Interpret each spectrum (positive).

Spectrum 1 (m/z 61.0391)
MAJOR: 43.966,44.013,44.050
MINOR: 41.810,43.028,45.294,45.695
The ion is CH5N2O+. RT 130 s. Energy setting: 20.

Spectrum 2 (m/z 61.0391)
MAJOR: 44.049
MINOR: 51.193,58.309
The ion is CH5N2O+. A better scan would help confirm this. Much of the strong signal is not assigned to this ion. RT 131 s. Energy setting: 20.

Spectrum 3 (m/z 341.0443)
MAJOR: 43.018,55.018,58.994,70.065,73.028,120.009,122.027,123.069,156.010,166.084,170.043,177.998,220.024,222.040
Ion formula probably C10H17N2O7S2+. A better scan would help confirm this. Confidence 0.80. RT 131 s. Energy setting: 20.
Assigned peaks: 43.018: C2H3O+ | 55.018: C3H3O+ | 58.994: C2H3S+ | 70.065: C4H8N+ | 73.028: C3H5O2+ | 122.027: C3H8NO2S+ | 156.010: C6H6NO2S+ | 166.084: C9H12NO2+ | 170.043: C7H8NO4+ | 177.998: C5H8NO2S2+
Possible structures for C10H16N2O7S2 [M+H]+ (probability): NC(CSSC(C(=O)CCC(=O)O)C(N)C(=O)O)C(=O)O: 28% | none of these: 72%

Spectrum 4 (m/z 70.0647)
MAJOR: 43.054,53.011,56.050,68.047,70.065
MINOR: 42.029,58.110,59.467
The ion is C4H8N+. A better scan would help confirm this. RT 131 s. Energy setting: 20.

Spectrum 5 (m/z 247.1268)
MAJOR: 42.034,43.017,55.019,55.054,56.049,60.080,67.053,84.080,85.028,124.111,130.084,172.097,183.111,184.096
Ion formula probably C10H19N2O5+. Likely class: Carboxylic acids and derivatives. Confidence 0.54. RT 131 s. Energy setting: 20.
Assigned peaks: 42.034: C2H4N+ | 43.017: C2H3O+ | 55.054: C4H7+ | 56.049: C3H6N+ | 60.080: C3H10N+ | 67.053: C5H7+ | 84.080: C5H10N+ | 85.028: C4H5O2+ | 124.111: C8H14N+ | 183.111: C9H15N2O2+ (loss of CH2O2 + H2O) | 184.096: C9H14NO3+ (loss of CH5NO2)

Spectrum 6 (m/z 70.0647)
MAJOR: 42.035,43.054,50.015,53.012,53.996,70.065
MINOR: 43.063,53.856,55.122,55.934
The ion is C4H8N+. A better scan would help confirm this. RT 132 s. Energy setting: 20.

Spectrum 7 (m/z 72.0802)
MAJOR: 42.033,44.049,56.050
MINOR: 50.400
Ion C4H10N+, likely [M+H]+ of C4H9N; structure open. Confidence 0.91. RT 133 s. Energy setting: 20.
Assigned peaks: 42.033: C2H4N+ (loss of C2H6) | 44.049: C2H6N+ (loss of C2H4) | 56.050: C3H6N+ (loss of CH4)
Possible structures for C4H9N [M+H]+ (probability): Pyrrolidine, C1CCNC1: 19% | 1-methylazetidine, CN1CCC1: 7% | 1-ethylaziridine, CCN1CC1: 7% | none of these: 67%

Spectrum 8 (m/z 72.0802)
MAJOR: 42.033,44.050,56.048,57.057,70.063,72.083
Ion C4H10N+, likely [M+H]+ of C4H9N; structure open. Confidence 0.87. RT 134 s. Energy setting: 20.
Assigned peaks: 42.033: C2H4N+ (loss of C2H6) | 44.050: C2H6N+ (loss of C2H4)

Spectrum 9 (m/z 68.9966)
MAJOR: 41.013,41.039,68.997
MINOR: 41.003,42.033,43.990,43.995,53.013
Ion formula probably C3HO2+. Possibly formed in the source. RT 134 s. Energy setting: 20.

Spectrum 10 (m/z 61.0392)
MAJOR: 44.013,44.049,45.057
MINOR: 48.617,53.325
Ion formula probably CH5N2O+. Confidence 0.55. RT 136 s. Energy setting: 20.
Assigned peaks: 44.013: CH2NO+ (loss of NH3)
Possible structures for CH4N2O [M+H]+ (probability): Urea, NC(N)=O: 33% | none of these: 67%

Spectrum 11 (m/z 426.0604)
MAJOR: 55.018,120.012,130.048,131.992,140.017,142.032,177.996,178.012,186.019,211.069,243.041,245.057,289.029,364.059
Not annotated. RT 138 s. Energy setting: 20.

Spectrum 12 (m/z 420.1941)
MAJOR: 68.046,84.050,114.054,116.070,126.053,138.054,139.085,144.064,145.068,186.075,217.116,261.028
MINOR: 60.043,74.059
Ion C17H30N3O9+, likely [M+H]+ of C17H29N3O9; structure open. Likely class: Organooxygen compounds. A better scan would help confirm this. Confidence 0.93. RT 138 s. Energy setting: 20.
Assigned peaks: 60.043: C2H6NO+ | 74.059: C3H8NO+ | 114.054: C5H8NO2+ | 116.070: C5H10NO2+ | 126.053: C6H8NO2+ | 138.054: C7H8NO2+ | 139.085: C7H11N2O+ | 144.064: C6H10NO3+ | 186.075: C8H12NO4+ | 217.116: C9H17N2O4+
Possible structures for C17H29N3O9 [M+H]+ (probability): CC(=O)NC1C(OC(C)C(N)C(=O)N2CCCC2C(=O)O)OC(CO)C(O)C1O (in silico): 18% | none of these: 82%

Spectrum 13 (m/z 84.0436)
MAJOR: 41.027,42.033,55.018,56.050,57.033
Ion C4H6NO+, likely [M+H]+ of C4H5NO; structure open. Confidence 0.71. RT 139 s. Energy setting: 20.
Assigned peaks: 42.033: C2H4N+ (loss of C2H2O) | 55.018: C3H3O+ (loss of CH3N) | 56.050: C3H6N+ (loss of CO) | 57.033: C3H5O+ (loss of HCN)
Possible structures for C4H5NO [M+H]+ (probability): 5-methyl-1,2-oxazole, Cc1ccno1: 9% | 1-(2H-azirin-3-yl)ethanone, CC(=O)C1=NC1: 5% | CC1=C(O)C=N1: 5% | none of these: 81%

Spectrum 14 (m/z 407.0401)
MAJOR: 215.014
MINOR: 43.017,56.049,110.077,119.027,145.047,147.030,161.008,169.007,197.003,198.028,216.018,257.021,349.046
Likely Citric acid, O=C(O)CC(O)(CC(=O)O)C(=O)O or a close isomer (C6H8O7, [2M+Na]+). Another ion of the same compound would help confirm this. Confidence 0.84. RT 139 s. Energy setting: 20.
Assigned peaks: 215.014: C6H8NaO7+

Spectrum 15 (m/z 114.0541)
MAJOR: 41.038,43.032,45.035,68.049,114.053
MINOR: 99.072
Ion C5H8NO2+, likely [M+H]+ of C5H7NO2; structure open. Confidence 0.73. RT 139 s. Energy setting: 20.
Assigned peaks: 41.038: C3H5+ (loss of C2H3NO2) | 68.049: C4H6N+ (loss of CH2O2) | 114.053: C5H8NO2+ (precursor)
Possible structures for C5H7NO2 [M+H]+ (probability): 1-Pyrroline-5-carboxylic acid, O=C(O)C1CCC=N1: 14% | 2,5-Dihydro-1H-pyrrole-2-carboxylic acid, O=C(O)C1C=CCN1: 5% | none of these: 81%

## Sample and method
Organism: Homo sapiens
Mass spectrometer: Bruker TIMS tof MS
Study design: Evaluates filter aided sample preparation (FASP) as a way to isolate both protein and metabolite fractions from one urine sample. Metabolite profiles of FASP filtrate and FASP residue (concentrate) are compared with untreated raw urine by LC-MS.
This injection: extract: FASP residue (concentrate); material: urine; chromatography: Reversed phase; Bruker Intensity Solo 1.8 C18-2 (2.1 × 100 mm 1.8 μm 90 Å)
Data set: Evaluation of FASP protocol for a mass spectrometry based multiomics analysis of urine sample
